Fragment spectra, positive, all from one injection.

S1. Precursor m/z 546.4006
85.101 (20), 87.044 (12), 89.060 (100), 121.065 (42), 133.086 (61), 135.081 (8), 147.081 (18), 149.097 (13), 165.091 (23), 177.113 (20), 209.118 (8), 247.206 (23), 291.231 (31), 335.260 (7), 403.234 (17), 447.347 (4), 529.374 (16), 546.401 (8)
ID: Tentatively CCCCCCCCCc1ccc(OCCOCCOCCOCCOCCOCCOCCO)cc1 or a related isomer (C29H52O8, [M+NH4]+). Likely class: Benzene and substituted derivatives. Retention time: 10.7 min.
Chance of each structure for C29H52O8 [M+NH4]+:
  CCCCCCCCCc1ccc(OCCOCCOCCOCCOCCOCCOCCO)cc1, p=22%
  CCCCCCC(C)(C)c1ccc(OCCOCCOCCOCCOCCOCCOCCO)cc1, p=18%
  something else, p=60%
Peak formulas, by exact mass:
  85.101 C6H13+
  87.044 C4H7O2+
  121.065 C8H9O+
  135.081 C9H11O+
  147.081 C10H11O+
  149.097 C10H13O+
  165.091 C10H13O2+
  209.118 C12H17O3+
  247.206 C17H27O+
  291.231 C19H31O2+
  403.234 C20H35O8+
  447.347 C28H47O4+
  529.374 C29H53O8+
  546.401 precursor

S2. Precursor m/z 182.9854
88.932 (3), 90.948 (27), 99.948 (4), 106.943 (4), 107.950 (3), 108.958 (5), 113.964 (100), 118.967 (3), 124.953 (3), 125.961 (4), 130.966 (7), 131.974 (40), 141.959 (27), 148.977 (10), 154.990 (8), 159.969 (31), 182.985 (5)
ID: Likely iron adduct ion: FeC5H7N2O2+. Retention time: 10.7 min.

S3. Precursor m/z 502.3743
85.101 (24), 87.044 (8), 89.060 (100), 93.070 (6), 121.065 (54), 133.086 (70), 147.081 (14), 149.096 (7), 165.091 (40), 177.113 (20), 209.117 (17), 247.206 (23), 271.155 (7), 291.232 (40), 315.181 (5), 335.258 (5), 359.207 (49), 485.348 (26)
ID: Tentatively CCCCCCCCCc1ccc(OCCOCCOCCOCCOCCOCCO)cc1 or a related isomer (C27H48O7, [M+NH4]+). Likely class: Benzene and substituted derivatives. Retention time: 10.7 min.
Chance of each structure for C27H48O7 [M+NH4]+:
  CCCCCCC(C)(C)c1ccc(OCCOCCOCCOCCOCCOCCO)cc1, p=21%
  CCCCCCCCCc1ccc(OCCOCCOCCOCCOCCOCCO)cc1, p=14%
  something else, p=65%
Peak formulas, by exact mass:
  85.101 C6H13+
  87.044 C4H7O2+
  93.070 C7H9+
  121.065 C8H9O+
  147.081 C10H11O+
  149.096 C10H13O+
  165.091 C10H13O2+
  209.117 C12H17O3+
  247.206 C17H27O+
  271.155 C14H23O5+
  315.181 C16H27O6+
  359.207 C18H31O7+
  485.348 C27H49O7+

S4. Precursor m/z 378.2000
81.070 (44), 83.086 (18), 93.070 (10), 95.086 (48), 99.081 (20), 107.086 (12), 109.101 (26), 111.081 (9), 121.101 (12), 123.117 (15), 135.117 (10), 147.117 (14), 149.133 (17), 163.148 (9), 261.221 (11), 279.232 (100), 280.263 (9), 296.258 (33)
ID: By mass alone: 163.148 C12H19+, 149.133 C11H17+, 147.117 C11H15+, 135.117 C10H15+, 123.117 C9H15+, 121.101 C9H13+, 111.081 C7H11O+, 109.101 C8H13+, 107.086 C8H11+, 99.081 C6H11O+, 95.086 C7H11+, 93.070 C7H9+, 83.086 C6H11+, 81.070 C6H9+. No confident formula. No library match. Retention time: 10.4 min.

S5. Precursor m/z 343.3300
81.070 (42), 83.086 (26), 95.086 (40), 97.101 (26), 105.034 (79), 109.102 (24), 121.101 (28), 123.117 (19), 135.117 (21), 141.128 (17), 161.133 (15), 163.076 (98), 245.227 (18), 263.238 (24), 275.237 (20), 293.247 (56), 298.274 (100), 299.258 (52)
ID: By mass alone: 141.128 C9H17O+, 135.117 C10H15+, 123.117 C9H15+, 121.101 C9H13+, 109.102 C8H13+, 97.101 C7H13+, 95.086 C7H11+, 83.086 C6H11+, 81.070 C6H9+. No confident formula. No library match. Retention time: 10.5 min.

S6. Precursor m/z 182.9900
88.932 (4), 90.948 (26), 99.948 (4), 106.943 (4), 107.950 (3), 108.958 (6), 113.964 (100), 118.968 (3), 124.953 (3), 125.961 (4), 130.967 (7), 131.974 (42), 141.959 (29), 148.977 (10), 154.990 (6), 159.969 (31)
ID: Reads as inorganic or metal-containing ion. Retention time: 10.5 min.

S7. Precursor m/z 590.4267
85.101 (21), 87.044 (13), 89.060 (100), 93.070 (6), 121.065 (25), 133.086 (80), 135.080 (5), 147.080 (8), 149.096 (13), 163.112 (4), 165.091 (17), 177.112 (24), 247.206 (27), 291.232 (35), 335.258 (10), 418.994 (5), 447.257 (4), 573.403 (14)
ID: Tentatively CCCCCCCCCc1ccc(OCCOCCOCCOCCOCCOCCOCCOCCO)cc1 or a related isomer (C31H56O9, [M+NH4]+). Likely class: Phenol ethers. Retention time: 10.7 min.
Chance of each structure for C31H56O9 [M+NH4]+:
  CCCCCCCCCc1ccc(OCCOCCOCCOCCOCCOCCOCCOCCO)cc1, p=30%
  CCCCCCC(C)(C)c1ccc(OCCOCCOCCOCCOCCOCCOCCOCCO)cc1, p=20%
  something else, p=50%
Peak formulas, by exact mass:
  85.101 C6H13+
  87.044 C4H7O2+
  93.070 C7H9+
  121.065 C8H9O+
  135.080 C9H11O+
  147.080 C10H11O+
  149.096 C10H13O+
  165.091 C10H13O2+
  247.206 C17H27O+
  291.232 C19H31O2+
  573.403 C31H57O9+

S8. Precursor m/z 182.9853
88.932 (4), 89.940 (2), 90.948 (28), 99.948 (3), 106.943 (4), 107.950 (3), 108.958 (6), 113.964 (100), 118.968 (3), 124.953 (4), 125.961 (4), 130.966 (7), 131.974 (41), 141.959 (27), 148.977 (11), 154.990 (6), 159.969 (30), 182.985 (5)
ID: Likely iron adduct ion: FeC5H7N2O2+. Retention time: 10.4 min.

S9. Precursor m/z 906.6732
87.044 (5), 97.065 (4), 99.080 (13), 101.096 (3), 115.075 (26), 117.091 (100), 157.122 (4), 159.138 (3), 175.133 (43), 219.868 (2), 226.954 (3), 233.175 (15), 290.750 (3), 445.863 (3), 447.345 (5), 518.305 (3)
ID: Likely CC(O)COC(C)COC(C)COC(C)COC(C)COC(C)COC(C)COC(C)COC(C)COC(C)COC(C)COC(C)COC(C)COC(C)COC(C)CO (C45H92O16, [M+NH4]+). Likely class: Organooxygen compounds. Retention time: 10.5 min.
Chance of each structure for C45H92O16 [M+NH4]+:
  CC(O)COC(C)COC(C)COC(C)COC(C)COC(C)COC(C)COC(C)COC(C)COC(C)COC(C)COC(C)COC(C)COC(C)COC(C)CO, p=77%
  something else, p=23%
Peak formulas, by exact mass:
  87.044 C4H7O2+
  99.080 C6H11O+
  115.075 C6H11O2+
  117.091 C6H13O2+
  175.133 C9H19O3+
  233.175 C12H25O4+
  447.345 C28H47O4+

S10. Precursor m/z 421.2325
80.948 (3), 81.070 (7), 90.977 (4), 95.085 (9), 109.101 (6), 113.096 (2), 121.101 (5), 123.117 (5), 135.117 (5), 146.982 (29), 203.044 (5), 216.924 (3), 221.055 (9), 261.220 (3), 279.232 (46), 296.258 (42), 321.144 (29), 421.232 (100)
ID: Tentative composition C18H39NaO7P+. Likely class: Organic phosphoric acids and derivatives. Retention time: 10.5 min.
Peak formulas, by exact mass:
  81.070 C6H9+
  95.085 C7H11+
  109.101 C8H13+
  113.096 C7H13O+
  121.101 C9H13+
  123.117 C9H15+
  135.117 C10H15+
  146.982 C2H5NaO4P+
  203.044 C6H13NaO4P+
  221.055 C6H15NaO5P+
  321.144 C12H27NaO6P+
  421.232 precursor

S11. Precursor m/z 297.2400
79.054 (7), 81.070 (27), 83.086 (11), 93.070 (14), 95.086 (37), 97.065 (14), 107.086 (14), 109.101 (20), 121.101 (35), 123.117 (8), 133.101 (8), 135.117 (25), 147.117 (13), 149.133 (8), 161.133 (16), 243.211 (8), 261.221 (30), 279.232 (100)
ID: By mass alone: 97.065 C6H9O+, 95.086 C7H11+, 93.070 C7H9+, 83.086 C6H11+, 81.070 C6H9+, 79.054 C6H7+. No confident formula. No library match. Retention time: 10.5 min.

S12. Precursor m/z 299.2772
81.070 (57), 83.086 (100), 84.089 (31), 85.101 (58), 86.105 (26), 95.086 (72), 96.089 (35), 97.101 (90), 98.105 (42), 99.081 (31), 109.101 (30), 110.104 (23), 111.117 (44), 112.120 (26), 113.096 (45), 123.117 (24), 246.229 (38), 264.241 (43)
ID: Tentative composition C18H36NO2+. What was isolated is the M+1 isotope of that ion. Retention time: 10.4 min.

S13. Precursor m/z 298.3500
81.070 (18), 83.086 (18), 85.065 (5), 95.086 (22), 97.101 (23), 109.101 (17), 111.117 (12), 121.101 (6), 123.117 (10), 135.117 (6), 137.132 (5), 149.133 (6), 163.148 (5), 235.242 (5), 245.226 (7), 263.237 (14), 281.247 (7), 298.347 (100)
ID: By mass alone: 97.101 C7H13+, 95.086 C7H11+, 85.065 C5H9O+, 83.086 C6H11+, 81.070 C6H9+. No confident formula. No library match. Retention time: 10.3 min.

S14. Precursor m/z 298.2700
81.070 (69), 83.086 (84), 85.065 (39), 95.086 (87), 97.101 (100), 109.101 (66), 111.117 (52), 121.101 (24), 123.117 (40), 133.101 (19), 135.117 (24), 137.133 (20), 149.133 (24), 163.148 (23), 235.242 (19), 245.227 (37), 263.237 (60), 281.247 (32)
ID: By mass alone: 97.101 C7H13+, 95.086 C7H11+, 85.065 C5H9O+, 83.086 C6H11+, 81.070 C6H9+. No confident formula. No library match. Retention time: 10.3 min.

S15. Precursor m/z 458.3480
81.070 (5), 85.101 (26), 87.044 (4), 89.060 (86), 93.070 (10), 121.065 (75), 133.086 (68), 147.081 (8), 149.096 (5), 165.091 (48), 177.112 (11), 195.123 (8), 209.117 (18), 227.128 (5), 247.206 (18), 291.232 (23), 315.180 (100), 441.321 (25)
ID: Tentatively CCCCCCCCCc1ccc(OCCOCCOCCOCCOCCO)cc1 or a related isomer (C25H44O6, [M+NH4]+). Likely class: Benzene and substituted derivatives. Retention time: 10.7 min.
Chance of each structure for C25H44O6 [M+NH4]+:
  CCCCCCC(C)(C)c1ccc(OCCOCCOCCOCCOCCO)cc1, p=28%
  CCCCCCCCCc1ccc(OCCOCCOCCOCCOCCO)cc1, p=14%
  something else, p=58%
Peak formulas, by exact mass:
  81.070 C6H9+
  85.101 C6H13+
  87.044 C4H7O2+
  93.070 C7H9+
  121.065 C8H9O+
  147.081 C10H11O+
  149.096 C10H13O+
  165.091 C10H13O2+
  195.123 C8H19O5+
  209.117 C12H17O3+
  227.128 C12H19O4+
  247.206 C17H27O+
  315.180 C16H27O6+
  441.321 C25H45O6+

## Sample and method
Source given for the study: environmental samples
Instrument: Q Exactive
Study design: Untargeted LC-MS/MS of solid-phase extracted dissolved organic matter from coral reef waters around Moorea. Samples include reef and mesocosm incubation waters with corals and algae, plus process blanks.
Setting: coral reef, Moorea
Extract: solid-phase extraction (PPL)
Material: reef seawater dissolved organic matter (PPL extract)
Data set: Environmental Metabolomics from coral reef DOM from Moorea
